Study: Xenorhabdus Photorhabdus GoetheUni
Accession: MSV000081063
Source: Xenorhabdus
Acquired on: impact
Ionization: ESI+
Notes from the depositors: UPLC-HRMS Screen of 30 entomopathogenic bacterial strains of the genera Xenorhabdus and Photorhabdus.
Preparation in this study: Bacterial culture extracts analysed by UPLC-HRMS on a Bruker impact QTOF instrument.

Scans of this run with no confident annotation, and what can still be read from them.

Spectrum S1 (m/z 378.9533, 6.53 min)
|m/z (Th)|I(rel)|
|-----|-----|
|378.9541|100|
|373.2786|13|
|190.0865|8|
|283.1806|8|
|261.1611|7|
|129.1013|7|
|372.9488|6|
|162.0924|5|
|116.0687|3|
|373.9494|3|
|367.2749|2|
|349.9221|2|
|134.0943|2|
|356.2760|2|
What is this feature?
By mass alone: 116.0687 C5H10NO2+.

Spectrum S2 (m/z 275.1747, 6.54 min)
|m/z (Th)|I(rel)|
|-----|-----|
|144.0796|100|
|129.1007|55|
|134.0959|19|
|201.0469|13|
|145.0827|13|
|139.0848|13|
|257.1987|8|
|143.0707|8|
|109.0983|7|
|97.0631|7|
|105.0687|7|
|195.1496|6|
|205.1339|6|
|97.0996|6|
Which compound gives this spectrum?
Likely formula C16H22N2O2 ([M+H]+, ion C16H23N2O2+). Likely class: Indoles and derivatives. Estimated probability 0.80.
Ranked candidates for C16H22N2O2 [M+H]+: 6-hydroxy-N-[2-(1H-indol-3-yl)ethyl]hexanamide, O=C(CCCCCO)NCCc1c[nH]c2ccccc12: 15% | 2-Hydroxy-N-[2-(1H-indol-3-yl)ethyl]-3-methylpentanamide, CCC(C)C(O)C(=O)NCCc1c[nH]c2ccccc12: 5% | N-[2-(1H-indol-3-yl)ethyl]-4-methoxypentanamide, COC(C)CCC(=O)NCCc1c[nH]c2ccccc12: 4% | not listed: 76%
Peak assignments: 97.0631 C6H9O+ | 97.0996 C7H13+ | 105.0687 C8H9+ | 109.0983 C8H13+ | 129.1007 C6H13N2O+ | 134.0959 C9H12N+ | 139.0848 C7H11N2O+ | 144.0796 C10H10N+ | 205.1339 C12H17N2O+ (C4H6O lost)

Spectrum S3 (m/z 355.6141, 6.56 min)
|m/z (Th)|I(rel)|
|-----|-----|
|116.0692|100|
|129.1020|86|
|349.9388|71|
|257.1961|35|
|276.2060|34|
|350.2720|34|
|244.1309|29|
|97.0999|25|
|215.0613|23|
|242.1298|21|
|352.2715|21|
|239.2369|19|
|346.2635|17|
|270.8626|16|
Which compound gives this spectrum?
By mass alone: 116.0692 C5H10NO2+, 97.0999 C7H13+.

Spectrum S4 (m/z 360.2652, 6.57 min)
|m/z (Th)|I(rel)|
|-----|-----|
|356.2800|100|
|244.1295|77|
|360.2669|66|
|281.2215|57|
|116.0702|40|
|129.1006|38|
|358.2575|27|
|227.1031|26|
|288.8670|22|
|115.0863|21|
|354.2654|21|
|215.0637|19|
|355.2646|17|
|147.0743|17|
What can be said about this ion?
By mass alone: 116.0702 C5H10NO2+, 115.0863 C5H11N2O+.

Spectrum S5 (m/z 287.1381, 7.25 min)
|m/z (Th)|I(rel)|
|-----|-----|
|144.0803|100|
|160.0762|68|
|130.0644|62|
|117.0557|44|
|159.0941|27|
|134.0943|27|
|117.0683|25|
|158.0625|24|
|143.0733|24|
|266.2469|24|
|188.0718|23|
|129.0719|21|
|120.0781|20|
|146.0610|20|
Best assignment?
Ion formula probably C16H19N2O3+.

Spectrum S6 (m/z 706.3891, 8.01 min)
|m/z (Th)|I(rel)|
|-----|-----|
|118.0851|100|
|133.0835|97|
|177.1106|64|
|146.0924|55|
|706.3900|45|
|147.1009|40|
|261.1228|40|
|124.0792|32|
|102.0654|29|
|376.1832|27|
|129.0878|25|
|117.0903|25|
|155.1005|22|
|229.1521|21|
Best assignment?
By mass alone: 118.0851 C5H12NO2+.

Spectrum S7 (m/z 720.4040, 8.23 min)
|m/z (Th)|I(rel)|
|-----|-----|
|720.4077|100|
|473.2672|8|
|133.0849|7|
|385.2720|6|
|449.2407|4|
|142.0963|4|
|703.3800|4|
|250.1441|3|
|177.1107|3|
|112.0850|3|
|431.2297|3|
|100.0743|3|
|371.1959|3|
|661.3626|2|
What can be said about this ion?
Ranked ion formulas (unconfirmed): C37H58N3O11+ (score 0.29, explains 100%).

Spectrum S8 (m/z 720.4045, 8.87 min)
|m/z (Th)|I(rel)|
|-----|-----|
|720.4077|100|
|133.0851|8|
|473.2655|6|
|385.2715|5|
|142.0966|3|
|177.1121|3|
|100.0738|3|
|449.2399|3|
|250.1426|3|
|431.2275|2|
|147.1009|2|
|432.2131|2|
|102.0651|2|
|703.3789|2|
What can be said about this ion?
Ranked ion formulas (unconfirmed): C35H63NO12P+ (score 0.35, explains 92%); C37H58N3O11+ (score 0.23, explains 92%); C42H58NO9+ (score 0.20, explains 92%). Mass differences fit NH3 to 703.3789.
